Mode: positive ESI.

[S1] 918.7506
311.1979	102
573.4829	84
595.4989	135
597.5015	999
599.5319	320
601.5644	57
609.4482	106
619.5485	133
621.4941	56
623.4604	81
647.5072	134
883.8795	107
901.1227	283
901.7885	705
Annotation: Ion C59H100NO6+, likely [M+NH4]+ of C59H96O6; structure open. RT = 1608 s

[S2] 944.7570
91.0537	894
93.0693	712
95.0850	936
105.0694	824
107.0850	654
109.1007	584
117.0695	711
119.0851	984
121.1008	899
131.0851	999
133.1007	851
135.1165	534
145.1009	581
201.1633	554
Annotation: Fragments with one fitting formula: 133.1007 C10H13+, 131.0851 C10H11+, 121.1008 C9H13+, 119.0851 C9H11+, 105.0694 C8H9+, 95.0850 C7H11+, 93.0693 C7H9+, 91.0537 C7H7+. Possible markers: 91.0537 (benzyl or tropylium). No confident formula. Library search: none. RT = 1587 s

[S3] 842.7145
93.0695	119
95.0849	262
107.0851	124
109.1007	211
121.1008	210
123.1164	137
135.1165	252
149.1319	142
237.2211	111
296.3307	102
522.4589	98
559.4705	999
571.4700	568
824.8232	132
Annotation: Ion C53H96NO6+, likely [M+NH4]+ of C53H92O6; structure open. Likely class: Glycerolipids. RT = 1585 s

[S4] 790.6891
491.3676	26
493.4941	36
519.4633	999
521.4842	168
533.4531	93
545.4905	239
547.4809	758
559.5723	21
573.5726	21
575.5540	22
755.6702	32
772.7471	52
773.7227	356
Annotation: Tentative composition C49H92NO6+. RT = 1583 s

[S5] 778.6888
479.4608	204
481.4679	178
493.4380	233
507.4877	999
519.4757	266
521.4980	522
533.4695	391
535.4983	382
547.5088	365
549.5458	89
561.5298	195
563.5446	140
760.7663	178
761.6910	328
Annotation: Tentative composition C48H92NO6+. RT = 1596 s

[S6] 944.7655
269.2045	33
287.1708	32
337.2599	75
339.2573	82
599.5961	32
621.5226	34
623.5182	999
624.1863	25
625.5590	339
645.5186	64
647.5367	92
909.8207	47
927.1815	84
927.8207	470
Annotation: The ion is C61H102NO6+. This scan alone may not settle the call. RT = 1611 s

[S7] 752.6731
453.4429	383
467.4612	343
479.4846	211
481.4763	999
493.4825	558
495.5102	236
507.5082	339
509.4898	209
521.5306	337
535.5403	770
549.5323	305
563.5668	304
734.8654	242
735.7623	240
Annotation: Tentative composition C46H90NO6+. RT = 1587 s

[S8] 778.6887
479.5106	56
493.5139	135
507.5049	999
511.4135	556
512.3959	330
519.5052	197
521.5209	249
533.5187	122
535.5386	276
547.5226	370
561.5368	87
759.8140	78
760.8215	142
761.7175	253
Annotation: The ion is C48H92NO6+. This scan alone may not settle the call. RT = 1586 s

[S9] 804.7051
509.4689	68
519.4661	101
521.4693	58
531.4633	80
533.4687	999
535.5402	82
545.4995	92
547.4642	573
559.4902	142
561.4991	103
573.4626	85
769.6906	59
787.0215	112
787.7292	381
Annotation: The ion is C50H94NO6+. This scan alone may not settle the call. RT = 1599 s

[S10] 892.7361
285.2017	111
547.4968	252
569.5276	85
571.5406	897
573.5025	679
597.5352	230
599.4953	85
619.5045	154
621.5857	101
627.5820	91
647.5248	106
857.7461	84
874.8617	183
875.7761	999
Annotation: Tentative composition C57H98NO6+. Likely class: Glycerolipids. RT = 1602 s

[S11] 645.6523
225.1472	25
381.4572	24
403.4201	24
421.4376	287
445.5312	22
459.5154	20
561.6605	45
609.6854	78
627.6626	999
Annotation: The ion is C44H85O2+. This scan alone may not settle the call. Some main peaks are unassigned, so the spectrum may be mixed. RT = 1604 s

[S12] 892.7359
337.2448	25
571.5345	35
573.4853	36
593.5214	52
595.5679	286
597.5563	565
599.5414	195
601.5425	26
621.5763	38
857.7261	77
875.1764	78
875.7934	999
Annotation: Tentative composition C57H98NO6+. RT = 1582 s

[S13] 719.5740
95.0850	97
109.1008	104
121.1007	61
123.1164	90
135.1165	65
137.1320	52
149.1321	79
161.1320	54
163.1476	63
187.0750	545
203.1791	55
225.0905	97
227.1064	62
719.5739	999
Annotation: Ion C51H75O2+, likely [M+H]+ of C51H74O2; structure open. RT = 1585 s.
Ranked candidates for C51H74O2 [M+H]+: CC(C)=CCCC(C)=CCCC(C)=CCCC(C)=CCCC(C)=CCCC(C)=CCCC(C)=CCCC(C)CCC1=C(C)C(=O)c2ccccc2C1=O, p=0.29; something else, p=0.71

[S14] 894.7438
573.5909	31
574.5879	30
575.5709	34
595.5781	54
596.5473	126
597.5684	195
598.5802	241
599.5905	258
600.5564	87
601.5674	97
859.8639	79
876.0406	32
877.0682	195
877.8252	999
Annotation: Tentative composition C57H98NO6+. What was isolated is the M+2 isotope of that ion. RT = 1583 s

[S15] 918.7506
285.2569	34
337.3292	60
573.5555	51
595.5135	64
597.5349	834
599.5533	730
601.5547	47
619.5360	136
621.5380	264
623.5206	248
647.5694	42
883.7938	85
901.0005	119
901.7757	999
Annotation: Tentative composition C59H100NO6+. RT = 1598 s

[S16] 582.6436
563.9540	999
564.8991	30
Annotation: Reads as inorganic or metal-containing ion. This scan alone may not settle the call. RT = 1588 s

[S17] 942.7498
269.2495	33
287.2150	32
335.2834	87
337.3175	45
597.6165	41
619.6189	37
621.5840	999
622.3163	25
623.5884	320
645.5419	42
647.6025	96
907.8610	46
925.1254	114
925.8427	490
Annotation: Tentative composition C61H100NO6+. This scan alone may not settle the call. RT = 1579 s

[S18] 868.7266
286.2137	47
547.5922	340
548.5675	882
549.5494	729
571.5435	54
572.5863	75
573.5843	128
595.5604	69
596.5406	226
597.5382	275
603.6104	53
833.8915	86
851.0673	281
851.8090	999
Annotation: Tentative composition C55H96NO6+. What was isolated is the M+2 isotope of that ion. RT = 1585 s

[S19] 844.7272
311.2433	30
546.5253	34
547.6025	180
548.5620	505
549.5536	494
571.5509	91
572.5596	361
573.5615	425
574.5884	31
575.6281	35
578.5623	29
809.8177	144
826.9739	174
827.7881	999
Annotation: Tentative composition C53H96NO6+. What was isolated is the M+2 isotope of that ion. RT = 1594 s

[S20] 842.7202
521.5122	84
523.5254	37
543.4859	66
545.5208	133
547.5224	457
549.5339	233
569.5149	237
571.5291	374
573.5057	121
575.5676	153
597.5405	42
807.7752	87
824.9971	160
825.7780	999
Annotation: Tentative composition C53H96NO6+. RT = 1603 s

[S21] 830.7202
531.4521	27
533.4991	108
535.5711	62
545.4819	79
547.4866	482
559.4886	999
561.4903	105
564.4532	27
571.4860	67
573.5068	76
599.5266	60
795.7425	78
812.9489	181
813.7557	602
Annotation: Tentative composition C52H96NO6+. RT = 1600 s

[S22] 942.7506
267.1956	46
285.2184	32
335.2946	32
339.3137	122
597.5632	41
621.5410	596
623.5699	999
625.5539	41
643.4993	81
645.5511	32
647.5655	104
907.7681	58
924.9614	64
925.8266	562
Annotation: Tentative composition C61H100NO6+. RT = 1588 s

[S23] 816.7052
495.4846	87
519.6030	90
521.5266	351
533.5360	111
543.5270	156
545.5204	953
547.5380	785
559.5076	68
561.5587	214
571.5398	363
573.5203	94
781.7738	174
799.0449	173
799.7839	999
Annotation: Tentative composition C51H94NO6+. RT = 1592 s

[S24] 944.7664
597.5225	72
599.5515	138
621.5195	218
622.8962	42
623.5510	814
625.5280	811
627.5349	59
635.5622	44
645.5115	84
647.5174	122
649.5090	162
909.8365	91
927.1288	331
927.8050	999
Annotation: Tentative composition C61H102NO6+. Likely class: Glycerolipids. RT = 1602 s

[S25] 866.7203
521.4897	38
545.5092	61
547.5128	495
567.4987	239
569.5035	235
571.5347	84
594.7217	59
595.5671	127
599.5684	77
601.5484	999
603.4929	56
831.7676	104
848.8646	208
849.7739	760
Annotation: Tentative composition C55H96NO6+. This scan alone may not settle the call. RT = 1590 s

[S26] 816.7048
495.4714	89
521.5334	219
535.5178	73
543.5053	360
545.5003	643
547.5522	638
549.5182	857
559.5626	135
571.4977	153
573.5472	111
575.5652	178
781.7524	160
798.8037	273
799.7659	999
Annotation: Tentative composition C51H94NO6+. RT = 1602 s

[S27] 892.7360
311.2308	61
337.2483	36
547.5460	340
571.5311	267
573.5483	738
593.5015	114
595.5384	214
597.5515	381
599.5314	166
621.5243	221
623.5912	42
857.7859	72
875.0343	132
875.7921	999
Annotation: Tentative composition C57H98NO6+. RT = 1592 s

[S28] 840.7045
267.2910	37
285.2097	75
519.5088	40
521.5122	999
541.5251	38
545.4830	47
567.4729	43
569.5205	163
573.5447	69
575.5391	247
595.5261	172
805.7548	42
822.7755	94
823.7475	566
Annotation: Tentative composition C53H94NO6+. RT = 1584 s

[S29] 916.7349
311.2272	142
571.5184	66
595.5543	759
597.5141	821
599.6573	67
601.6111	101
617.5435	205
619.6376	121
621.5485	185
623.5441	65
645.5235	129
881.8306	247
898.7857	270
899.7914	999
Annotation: Tentative composition C59H98NO6+. RT = 1581 s

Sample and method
Source given for the study: soil microbial community
Acquired on: LTQ Orbitrap Velos Pro
Method: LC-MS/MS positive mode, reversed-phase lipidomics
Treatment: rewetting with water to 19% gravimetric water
Material: arid grassland soil
Time: 90 min after wet-up
Data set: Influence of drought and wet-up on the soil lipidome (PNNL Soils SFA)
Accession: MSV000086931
